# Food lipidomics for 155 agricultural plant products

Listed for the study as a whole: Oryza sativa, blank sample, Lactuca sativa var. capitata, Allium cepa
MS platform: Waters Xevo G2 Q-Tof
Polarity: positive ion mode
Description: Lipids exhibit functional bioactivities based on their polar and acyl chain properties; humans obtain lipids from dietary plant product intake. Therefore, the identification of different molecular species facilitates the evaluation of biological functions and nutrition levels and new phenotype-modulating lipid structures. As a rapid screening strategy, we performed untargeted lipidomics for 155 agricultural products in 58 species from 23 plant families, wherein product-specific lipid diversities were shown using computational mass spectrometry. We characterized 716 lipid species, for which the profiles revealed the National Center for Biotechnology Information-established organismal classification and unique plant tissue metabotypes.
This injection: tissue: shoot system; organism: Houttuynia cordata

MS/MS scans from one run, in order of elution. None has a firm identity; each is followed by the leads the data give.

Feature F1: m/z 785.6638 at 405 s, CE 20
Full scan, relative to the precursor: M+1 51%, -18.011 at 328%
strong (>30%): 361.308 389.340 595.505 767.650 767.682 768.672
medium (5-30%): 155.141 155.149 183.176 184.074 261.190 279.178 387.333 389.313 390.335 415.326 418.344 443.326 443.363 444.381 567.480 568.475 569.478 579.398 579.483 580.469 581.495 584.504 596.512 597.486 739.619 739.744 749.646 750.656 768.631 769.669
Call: Neutral losses: H2O to 767.650, 2 H2O to 749.646.

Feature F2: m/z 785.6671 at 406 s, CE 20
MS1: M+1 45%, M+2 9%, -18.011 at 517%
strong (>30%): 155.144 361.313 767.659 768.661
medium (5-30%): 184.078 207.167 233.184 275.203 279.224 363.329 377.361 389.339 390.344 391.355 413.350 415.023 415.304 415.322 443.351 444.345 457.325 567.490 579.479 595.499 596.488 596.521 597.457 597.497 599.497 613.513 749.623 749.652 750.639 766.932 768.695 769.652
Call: Neutral losses: H2O to 767.659, 2 H2O to 749.652.

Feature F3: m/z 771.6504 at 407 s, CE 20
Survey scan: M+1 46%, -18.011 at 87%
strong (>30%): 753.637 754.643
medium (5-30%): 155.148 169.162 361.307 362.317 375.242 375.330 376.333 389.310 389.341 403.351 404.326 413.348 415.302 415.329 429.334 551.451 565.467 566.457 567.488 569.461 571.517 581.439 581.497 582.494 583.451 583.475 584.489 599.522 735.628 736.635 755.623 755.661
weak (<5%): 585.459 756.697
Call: Neutral losses: H2O to 753.637, 2 H2O to 735.628.

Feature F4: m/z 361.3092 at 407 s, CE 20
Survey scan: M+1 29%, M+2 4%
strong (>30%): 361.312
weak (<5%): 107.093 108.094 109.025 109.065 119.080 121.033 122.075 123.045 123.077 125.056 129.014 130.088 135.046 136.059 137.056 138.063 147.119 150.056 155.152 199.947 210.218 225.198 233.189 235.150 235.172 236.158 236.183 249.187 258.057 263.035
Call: Low-mass fragments fit 130.088 C6H12NO2+, 119.080 C4H11N2O2+.

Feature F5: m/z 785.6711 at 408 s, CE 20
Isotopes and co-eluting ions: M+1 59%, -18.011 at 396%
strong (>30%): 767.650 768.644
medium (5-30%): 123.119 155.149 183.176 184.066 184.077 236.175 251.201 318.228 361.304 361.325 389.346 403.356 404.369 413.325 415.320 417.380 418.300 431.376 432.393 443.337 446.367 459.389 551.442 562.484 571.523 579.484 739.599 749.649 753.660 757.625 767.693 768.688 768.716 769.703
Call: Neutral losses: NH3 to 768.644, 2 H2O to 749.649.

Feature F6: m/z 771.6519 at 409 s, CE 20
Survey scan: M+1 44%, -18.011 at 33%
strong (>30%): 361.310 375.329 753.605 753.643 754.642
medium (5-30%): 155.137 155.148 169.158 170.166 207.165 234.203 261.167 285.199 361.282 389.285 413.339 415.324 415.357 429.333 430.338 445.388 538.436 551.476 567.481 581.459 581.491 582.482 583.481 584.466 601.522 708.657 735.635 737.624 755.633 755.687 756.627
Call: Neutral losses: H2O to 753.643, 2 H2O to 735.635.

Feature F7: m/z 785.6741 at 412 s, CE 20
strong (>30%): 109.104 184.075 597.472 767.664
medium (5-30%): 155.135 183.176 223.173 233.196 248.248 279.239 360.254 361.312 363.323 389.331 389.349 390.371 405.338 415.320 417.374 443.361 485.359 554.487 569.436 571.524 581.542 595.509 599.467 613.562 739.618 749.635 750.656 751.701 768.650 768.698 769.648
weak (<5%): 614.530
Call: Neutral losses: NH3 to 768.650, H2O to 767.664.

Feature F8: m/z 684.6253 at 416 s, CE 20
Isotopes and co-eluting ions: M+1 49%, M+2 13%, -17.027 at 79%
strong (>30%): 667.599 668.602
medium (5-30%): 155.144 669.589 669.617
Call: Likely inorganic or metal-containing ion. Estimated probability 0.80.

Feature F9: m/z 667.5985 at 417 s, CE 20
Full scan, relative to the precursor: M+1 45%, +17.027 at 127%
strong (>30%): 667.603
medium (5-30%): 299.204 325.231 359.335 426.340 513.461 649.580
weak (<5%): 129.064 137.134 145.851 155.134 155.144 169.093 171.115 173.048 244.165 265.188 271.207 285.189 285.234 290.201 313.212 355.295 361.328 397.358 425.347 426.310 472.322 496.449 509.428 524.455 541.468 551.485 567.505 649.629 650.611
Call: Tentative formulas, best first: C40H79N2O5+ 0.15.

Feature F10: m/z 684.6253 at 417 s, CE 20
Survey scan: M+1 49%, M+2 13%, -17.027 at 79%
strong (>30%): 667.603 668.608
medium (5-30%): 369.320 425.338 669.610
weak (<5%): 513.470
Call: Likely inorganic or metal-containing ion. Estimated probability 0.80.

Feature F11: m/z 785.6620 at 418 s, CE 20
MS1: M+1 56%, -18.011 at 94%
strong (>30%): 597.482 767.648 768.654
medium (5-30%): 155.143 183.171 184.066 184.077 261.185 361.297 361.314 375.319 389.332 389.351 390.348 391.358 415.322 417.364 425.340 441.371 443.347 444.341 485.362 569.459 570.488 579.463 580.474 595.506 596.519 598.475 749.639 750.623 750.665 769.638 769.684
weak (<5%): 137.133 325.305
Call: Neutral losses: H2O to 767.648, H2O + NH3 to 750.623, 2 H2O to 749.639.

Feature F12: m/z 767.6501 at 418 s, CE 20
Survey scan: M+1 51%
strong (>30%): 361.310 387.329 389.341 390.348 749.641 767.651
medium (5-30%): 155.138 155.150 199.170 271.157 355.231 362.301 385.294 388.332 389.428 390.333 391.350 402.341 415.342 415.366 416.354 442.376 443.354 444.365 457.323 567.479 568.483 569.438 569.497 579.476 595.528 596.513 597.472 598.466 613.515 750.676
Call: Neutral losses: H2O to 749.641.

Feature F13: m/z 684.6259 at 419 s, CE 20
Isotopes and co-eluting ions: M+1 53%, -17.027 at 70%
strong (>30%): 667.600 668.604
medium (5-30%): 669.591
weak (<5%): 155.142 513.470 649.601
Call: Likely inorganic or metal-containing ion. Estimated probability 0.80.

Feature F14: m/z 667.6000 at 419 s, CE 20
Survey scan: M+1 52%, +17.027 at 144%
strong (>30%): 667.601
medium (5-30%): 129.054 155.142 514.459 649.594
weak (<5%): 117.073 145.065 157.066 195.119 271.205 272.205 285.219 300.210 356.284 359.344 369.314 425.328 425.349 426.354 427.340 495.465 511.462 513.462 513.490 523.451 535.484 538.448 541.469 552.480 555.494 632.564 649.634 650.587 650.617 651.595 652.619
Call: Neutral losses: H2O to 649.594, H2O + NH3 to 632.564. Tentative formulas, best first: C40H79N2O5+ 0.11.

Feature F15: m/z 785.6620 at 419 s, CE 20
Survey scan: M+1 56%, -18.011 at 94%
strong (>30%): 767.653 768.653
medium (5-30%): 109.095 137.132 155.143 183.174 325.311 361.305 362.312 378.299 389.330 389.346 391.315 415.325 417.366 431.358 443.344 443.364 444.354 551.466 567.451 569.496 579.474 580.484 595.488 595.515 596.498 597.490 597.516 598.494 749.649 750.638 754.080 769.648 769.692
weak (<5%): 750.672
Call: Neutral losses: H2O to 767.653, 2 H2O to 749.649.
